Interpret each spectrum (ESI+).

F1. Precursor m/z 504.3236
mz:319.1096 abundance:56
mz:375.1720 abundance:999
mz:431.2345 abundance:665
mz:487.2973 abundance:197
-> Precursor loses NH3 to 487.2973. Best ion formula, uncertain: C29H47NO4P+. Confidence 0.59. tR 5.4 min.
Chance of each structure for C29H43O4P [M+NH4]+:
- CC(C)(C)c1cc2c(c(C(C)(C)C)c1)OP(=O)(O)Oc1c(cc(C(C)(C)C)cc1C(C)(C)C)C2 0.47
- other 0.53

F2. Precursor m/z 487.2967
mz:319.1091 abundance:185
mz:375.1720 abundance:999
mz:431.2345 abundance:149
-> Precursor loses C4H8 to 431.2345. [M+H]+ of C29H43O4P; best candidate, uncertain: CC(C)(C)c1cc2c(c(C(C)(C)C)c1)OP(=O)(O)Oc1c(cc(C(C)(C)C)cc1C(C)(C)C)C2. Class: Organic phosphoric acids and derivatives. Confidence 0.54. tR 5.4 min.
Chance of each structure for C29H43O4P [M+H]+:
- CC(C)(C)c1cc2c(c(C(C)(C)C)c1)OP(=O)(O)Oc1c(cc(C(C)(C)C)cc1C(C)(C)C)C2 0.54
- CC(C)(C)c1ccc2c(C(C)(C)C)c1Cc1c(C(C)(C)C)ccc(c1C(C)(C)C)OP(=O)(O)O2 0.04
- COP1(=O)Oc2c(cc(C(C)(C)C)cc2C(C)(C)C)-c2cc(C(C)(C)C)cc(C(C)(C)C)c2O1 0.04
- CC(C)(C)c1cc2c(c(C(C)(C)C)c1)Cc1c(cc(C(C)(C)C)cc1C(C)(C)C)OP(=O)(O)O2 0.04
- other 0.34

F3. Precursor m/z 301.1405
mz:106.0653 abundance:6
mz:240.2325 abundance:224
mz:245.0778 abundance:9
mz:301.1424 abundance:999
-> Best ion formula, uncertain: C16H22NaO4+. tR 5.5 min.

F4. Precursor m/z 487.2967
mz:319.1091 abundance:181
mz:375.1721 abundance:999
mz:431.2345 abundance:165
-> Precursor loses C4H8 to 431.2345. [M+H]+ of C29H43O4P; best candidate, uncertain: CC(C)(C)c1cc2c(c(C(C)(C)C)c1)OP(=O)(O)Oc1c(cc(C(C)(C)C)cc1C(C)(C)C)C2. Class: Organic phosphoric acids and derivatives. Confidence 0.54. tR 5.7 min.
Chance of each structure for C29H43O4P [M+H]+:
- CC(C)(C)c1cc2c(c(C(C)(C)C)c1)OP(=O)(O)Oc1c(cc(C(C)(C)C)cc1C(C)(C)C)C2 0.54
- CC(C)(C)c1ccc2c(C(C)(C)C)c1Cc1c(C(C)(C)C)ccc(c1C(C)(C)C)OP(=O)(O)O2 0.04
- COP1(=O)Oc2c(cc(C(C)(C)C)cc2C(C)(C)C)-c2cc(C(C)(C)C)cc(C(C)(C)C)c2O1 0.04
- CC(C)(C)c1cc2c(c(C(C)(C)C)c1)Cc1c(cc(C(C)(C)C)cc1C(C)(C)C)OP(=O)(O)O2 0.04
- other 0.34

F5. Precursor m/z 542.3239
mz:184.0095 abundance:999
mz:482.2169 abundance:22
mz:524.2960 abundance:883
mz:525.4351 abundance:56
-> Ion formula C28H49NO7P+; adduct and structure open. A better scan would help confirm this. Much of the strong signal is not assigned to this ion. tR 5.8 min.

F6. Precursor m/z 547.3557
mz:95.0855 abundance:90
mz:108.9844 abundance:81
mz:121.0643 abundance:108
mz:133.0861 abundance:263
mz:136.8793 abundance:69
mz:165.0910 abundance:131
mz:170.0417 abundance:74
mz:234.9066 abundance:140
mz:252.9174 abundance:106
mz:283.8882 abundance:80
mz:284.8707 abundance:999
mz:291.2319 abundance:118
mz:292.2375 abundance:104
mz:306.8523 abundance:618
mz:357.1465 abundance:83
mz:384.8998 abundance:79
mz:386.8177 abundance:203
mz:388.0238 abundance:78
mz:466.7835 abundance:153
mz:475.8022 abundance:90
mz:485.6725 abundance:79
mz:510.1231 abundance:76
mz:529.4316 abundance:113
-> Low-mass fragments fit 133.0861 C6H13O3+, 95.0855 C7H11+. Formula: undetermined. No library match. tR 5.8 min.

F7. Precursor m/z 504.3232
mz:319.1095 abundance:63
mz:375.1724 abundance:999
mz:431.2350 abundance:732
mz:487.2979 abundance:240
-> Precursor loses NH3 to 487.2979. Best ion formula, uncertain: C29H47NO4P+. Confidence 0.59. tR 5.8 min.
Chance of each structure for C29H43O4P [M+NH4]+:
- CC(C)(C)c1cc2c(c(C(C)(C)C)c1)OP(=O)(O)Oc1c(cc(C(C)(C)C)cc1C(C)(C)C)C2 0.47
- other 0.53

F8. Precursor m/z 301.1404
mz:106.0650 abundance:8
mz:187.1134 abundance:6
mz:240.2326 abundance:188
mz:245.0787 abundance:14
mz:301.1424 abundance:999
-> Best ion formula, uncertain: C16H22NaO4+. tR 6.0 min.

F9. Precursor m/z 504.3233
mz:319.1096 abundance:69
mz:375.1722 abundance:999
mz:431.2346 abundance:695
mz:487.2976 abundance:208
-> Precursor loses NH3 to 487.2976. Best ion formula, uncertain: C29H47NO4P+. Confidence 0.59. tR 6.0 min.
Chance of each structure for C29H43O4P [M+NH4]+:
- CC(C)(C)c1cc2c(c(C(C)(C)C)c1)OP(=O)(O)Oc1c(cc(C(C)(C)C)cc1C(C)(C)C)C2 0.47
- other 0.53

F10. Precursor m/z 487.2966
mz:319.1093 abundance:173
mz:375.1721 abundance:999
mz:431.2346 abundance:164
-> Precursor loses C4H8 to 431.2346. [M+H]+ of C29H43O4P; best candidate, uncertain: CC(C)(C)c1cc2c(c(C(C)(C)C)c1)OP(=O)(O)Oc1c(cc(C(C)(C)C)cc1C(C)(C)C)C2. Confidence 0.54. tR 6.0 min.
Chance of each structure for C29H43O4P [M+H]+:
- CC(C)(C)c1cc2c(c(C(C)(C)C)c1)OP(=O)(O)Oc1c(cc(C(C)(C)C)cc1C(C)(C)C)C2 0.54
- CC(C)(C)c1ccc2c(C(C)(C)C)c1Cc1c(C(C)(C)C)ccc(c1C(C)(C)C)OP(=O)(O)O2 0.04
- COP1(=O)Oc2c(cc(C(C)(C)C)cc2C(C)(C)C)-c2cc(C(C)(C)C)cc(C(C)(C)C)c2O1 0.04
- CC(C)(C)c1cc2c(c(C(C)(C)C)c1)Cc1c(cc(C(C)(C)C)cc1C(C)(C)C)OP(=O)(O)O2 0.04
- other 0.34

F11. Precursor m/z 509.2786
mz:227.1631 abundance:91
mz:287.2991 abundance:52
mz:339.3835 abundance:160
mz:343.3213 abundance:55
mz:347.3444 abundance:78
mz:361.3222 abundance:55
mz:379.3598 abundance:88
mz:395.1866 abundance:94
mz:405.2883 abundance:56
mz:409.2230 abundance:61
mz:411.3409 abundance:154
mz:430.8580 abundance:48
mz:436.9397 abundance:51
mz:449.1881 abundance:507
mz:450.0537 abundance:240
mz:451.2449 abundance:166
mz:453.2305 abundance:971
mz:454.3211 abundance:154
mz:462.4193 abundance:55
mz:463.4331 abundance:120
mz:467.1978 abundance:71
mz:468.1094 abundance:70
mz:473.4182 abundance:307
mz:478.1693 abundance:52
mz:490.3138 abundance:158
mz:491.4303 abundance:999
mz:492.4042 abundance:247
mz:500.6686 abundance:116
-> Ion formula C29H43NaO4P+; adduct and structure open. This ion alone may not settle the call. Much of the strong signal is not assigned to this ion. tR 6.1 min.

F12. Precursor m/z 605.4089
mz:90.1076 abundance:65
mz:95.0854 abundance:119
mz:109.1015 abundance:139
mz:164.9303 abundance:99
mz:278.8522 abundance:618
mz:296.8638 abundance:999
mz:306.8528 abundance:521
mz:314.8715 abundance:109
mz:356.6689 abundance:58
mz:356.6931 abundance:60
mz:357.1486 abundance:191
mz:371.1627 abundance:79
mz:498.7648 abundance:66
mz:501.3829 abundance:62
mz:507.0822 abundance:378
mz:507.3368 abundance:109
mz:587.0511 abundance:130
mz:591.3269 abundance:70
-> Low-mass fragments fit 109.1015 C8H13+, 95.0854 C7H11+. Formula: undetermined. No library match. tR 6.1 min.

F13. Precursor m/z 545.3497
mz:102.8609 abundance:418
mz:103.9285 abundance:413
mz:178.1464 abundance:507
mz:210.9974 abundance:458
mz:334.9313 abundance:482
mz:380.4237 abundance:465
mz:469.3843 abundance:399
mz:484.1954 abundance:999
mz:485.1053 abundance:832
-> Best ion formula, uncertain: C31H50N2O4P+. This ion alone may not settle the call. tR 6.2 min.

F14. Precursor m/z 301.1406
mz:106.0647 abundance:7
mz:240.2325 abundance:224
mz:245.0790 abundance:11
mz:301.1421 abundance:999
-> Best ion formula, uncertain: C16H22NaO4+. tR 6.2 min.

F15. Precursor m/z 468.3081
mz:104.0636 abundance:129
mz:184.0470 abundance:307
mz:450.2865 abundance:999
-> Ion formula C22H47NO7P+; adduct and structure open. A better scan would help confirm this. Much of the strong signal is not assigned to this ion. tR 6.2 min.

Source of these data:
Organism or sample type: Homo sapiens
Mass spectrometer: LTQ Velos ETD
Method: LC-MS/MS lipidomics positive mode
Material: blood plasma
Clinical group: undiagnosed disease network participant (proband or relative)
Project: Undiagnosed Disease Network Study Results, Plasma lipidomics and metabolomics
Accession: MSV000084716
